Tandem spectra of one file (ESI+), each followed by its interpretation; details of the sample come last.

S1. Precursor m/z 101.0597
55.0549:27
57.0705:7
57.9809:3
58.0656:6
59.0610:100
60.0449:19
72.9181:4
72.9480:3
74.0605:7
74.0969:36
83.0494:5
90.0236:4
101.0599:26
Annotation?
The ion is C5H9O2+. Much of the strong signal is not assigned to this ion. Retention 10.1 min.

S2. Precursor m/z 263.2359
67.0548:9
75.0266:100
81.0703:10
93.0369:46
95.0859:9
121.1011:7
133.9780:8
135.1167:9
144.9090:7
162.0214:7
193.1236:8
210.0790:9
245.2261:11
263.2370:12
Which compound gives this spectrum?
Best ion formula, uncertain: C18H31O+. This scan alone may not settle the call. Much of the strong signal is not assigned to this ion. Retention 10.1 min.

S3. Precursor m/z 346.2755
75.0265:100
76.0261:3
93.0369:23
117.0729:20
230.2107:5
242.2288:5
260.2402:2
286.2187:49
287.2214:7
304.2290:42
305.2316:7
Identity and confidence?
Precursor loses C3H6 to 304.2290. Tentative formulas, best first: C19H40NO2S+ (82% of fragment height). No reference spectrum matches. Retention 10.2 min.

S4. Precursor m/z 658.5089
57.0704:11 C4H9+
71.0859:10 C5H11+
77.9328:7
87.0447:11 C4H7O2+
89.0600:100 C4H9O2+
133.0852:58 C6H13O3+
177.1120:8 C8H17O4+
194.2326:9
247.8338:8
260.9540:10
300.1088:9
315.2400:9
386.1348:9
472.0389:11
Identity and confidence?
[M+NH4]+ of C33H68O11; a weak lead is C13-Alcohol-10-ethoxylate, CCCCCCCCCCCCCOCCOCCOCCOCCOCCOCCOCCOCCOCCOCCO or something close to it. Likely class: Organooxygen compounds. (p = 0.50). Retention 10.2 min.
Candidates for C33H68O11 [M+NH4]+, with the chance of each: C13-Alcohol-10-ethoxylate, CCCCCCCCCCCCCOCCOCCOCCOCCOCCOCCOCCOCCOCCOCCO 50%; CC(C)CCCCCCCCCCOCCOCCOCCOCCOCCOCCOCCOCCOCCOCCO 5%; something else 45%

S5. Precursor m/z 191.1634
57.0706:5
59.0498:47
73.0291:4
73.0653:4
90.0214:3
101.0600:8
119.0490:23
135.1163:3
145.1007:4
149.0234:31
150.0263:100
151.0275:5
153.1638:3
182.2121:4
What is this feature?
Best ion formula, uncertain: C10H23O3+. Much of the strong signal is not assigned to this ion. Retention 10.2 min.

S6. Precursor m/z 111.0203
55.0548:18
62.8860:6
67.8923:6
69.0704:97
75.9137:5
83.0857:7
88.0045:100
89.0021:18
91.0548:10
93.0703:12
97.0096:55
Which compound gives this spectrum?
Formula: undetermined. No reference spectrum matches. Retention 10.2 min.

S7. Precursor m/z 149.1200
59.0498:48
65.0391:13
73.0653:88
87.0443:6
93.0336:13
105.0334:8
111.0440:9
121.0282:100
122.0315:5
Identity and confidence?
Formula: undetermined. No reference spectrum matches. Retention 10.2 min.

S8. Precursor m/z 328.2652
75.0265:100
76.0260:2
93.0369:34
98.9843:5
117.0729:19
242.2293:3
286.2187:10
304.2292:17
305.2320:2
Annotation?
Precursor loses C3H6 to 286.2187. Tentative formulas, best first: C19H38NOS+ (67% of fragment height). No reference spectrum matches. Retention 10.2 min.

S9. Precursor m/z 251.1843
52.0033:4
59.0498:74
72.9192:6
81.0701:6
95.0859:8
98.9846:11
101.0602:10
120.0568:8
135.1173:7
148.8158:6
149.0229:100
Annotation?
Fragments with one fitting formula: 135.1173 C10H15+, 95.0859 C7H11+, 81.0701 C6H9+, 59.0498 C3H7O+. Formula: undetermined. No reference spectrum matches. Retention 10.2 min.

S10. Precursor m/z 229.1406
95.0860:15 C7H11+
99.0456:5
108.0450:5
109.1013:8 C8H13+
119.0850:4 C9H11+
121.9725:5
162.1465:5
229.1404:100 C10H22NaO4+ (precursor)
What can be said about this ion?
C10H22NaO4+; most likely C10H22O4 as [M+Na]+. No structure assigned. Likely class: Organooxygen compounds. Another ion of the same compound would help confirm this. (p = 0.89). Retention 10.2 min.

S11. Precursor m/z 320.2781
57.0706:31 C4H9+
67.0547:18 C5H7+
69.0703:16 C5H9+
71.0860:35 C5H11+
81.0704:34 C6H9+
95.0857:63 C7H11+
97.1014:21 C7H13+
109.1012:30 C8H13+
111.1169:15 C8H15+
123.1166:19 C9H15+
211.2056:16 C14H27O+
229.2158:17 C14H29O2+ (loss of C3H9NO2)
285.2414:100 C17H33O3+ (loss of H2O + NH3)
286.2461:18
What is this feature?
C17H38NO4+; most likely C17H34O4 as [M+NH4]+. No structure assigned. Likely class: Glycerolipids. (p = 0.99). Retention 10.3 min.

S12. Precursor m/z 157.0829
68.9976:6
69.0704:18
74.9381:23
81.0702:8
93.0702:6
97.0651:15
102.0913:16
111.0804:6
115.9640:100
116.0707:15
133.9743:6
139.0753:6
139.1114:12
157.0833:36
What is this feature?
The ion is C6H14NaO3+. Another ion of the same compound would help confirm this. Much of the strong signal is not assigned to this ion. Retention 10.3 min.

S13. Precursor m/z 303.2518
57.0705:27 C4H9+
67.0548:11 C5H7+
69.0703:16 C5H9+
71.0860:22 C5H11+
75.0265:23
81.0702:21 C6H9+
85.1015:14 C6H13+
93.0368:7
95.0857:42 C7H11+
109.1012:18 C8H13+
111.1168:8 C8H15+
242.2289:10
285.2419:14 C17H33O3+ (loss of H2O)
286.2185:100
What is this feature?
The ion is C17H35O4+. Likely class: Glycerolipids. (p = 1.00). Retention 10.3 min.

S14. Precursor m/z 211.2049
57.0705:63 C4H9+
67.0547:37 C5H7+
69.0703:29 C5H9+
71.0860:44 C5H11+
81.0701:68 C6H9+
85.1016:30 C6H13+
89.0600:33
95.0855:88 C7H11+
105.0337:57
109.1013:29 C8H13+
128.9505:14
133.0858:15
149.0593:100
195.1224:36
Identity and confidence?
The ion is C14H27O+. Likely class: Fatty Acyls. (p = 1.00). Retention 10.3 min.
Candidates for C14H28O2 [M+H-H2O]+, with the chance of each: Myristic acid, CCCCCCCCCCCCCC(=O)O 23%; 1-hydroxytetradecan-4-one, CCCCCCCCCCC(=O)CCCO 10%; Ethyl dodecanoate, CCCCCCCCCCCC(=O)OCC 9%; 2-hydroxytetradecan-5-one, CCCCCCCCCC(=O)CCC(C)O 7%; something else 51%

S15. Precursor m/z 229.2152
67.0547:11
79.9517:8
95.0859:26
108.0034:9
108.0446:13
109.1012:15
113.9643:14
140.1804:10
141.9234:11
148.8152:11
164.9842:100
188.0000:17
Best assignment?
C14H29O2+; most likely C14H28O2 as [M+H]+. No structure assigned. Retention 10.3 min.

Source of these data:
Listed for the study as a whole: Bacteria, Fungi
Instrument: Q Exactive Plus
Preparation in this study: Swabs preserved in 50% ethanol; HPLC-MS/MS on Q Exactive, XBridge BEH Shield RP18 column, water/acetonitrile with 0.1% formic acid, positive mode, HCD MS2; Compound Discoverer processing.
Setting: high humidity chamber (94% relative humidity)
Material: building material coupon swab
Project: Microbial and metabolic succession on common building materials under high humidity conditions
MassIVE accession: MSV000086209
